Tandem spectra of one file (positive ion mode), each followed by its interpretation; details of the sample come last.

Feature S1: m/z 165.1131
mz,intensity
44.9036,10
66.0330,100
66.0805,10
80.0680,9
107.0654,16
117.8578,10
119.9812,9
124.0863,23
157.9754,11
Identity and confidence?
Formula candidates: C8H13N4+ (39% of fragment height). It comes off at 103 s.

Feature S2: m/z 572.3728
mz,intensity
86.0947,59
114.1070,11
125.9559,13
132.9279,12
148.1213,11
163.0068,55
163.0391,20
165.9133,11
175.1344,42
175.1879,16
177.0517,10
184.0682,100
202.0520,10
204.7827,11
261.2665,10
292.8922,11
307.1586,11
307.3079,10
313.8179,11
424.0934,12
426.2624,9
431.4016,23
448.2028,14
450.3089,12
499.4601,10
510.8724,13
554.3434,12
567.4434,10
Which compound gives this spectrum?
Tentative composition C30H55NO7P+. This scan alone may not settle the call. Some main peaks are unassigned, so the spectrum may be mixed. It comes off at 103 s.

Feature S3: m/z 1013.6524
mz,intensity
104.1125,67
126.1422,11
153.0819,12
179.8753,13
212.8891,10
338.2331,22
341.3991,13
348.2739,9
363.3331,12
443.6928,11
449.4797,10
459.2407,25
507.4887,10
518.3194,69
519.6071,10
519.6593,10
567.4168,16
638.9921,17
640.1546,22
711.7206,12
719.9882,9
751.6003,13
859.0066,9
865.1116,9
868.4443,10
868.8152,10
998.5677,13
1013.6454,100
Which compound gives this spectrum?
Tentative composition C48H100N2NaO14P2+. Another ion of the same compound would help confirm this. It comes off at 93 s.

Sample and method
Organism: Rattus norvegicus
Sample metadata: method: lipidomics CSH MS/MS positive; material: plasma; treatment: whole grain + resistant starch; group: pooled sample per diet group
Data set: Metabolomics Workbench ST000343 - GNPS - Modification of metabolites by gut microbiota in response to diet
MassIVE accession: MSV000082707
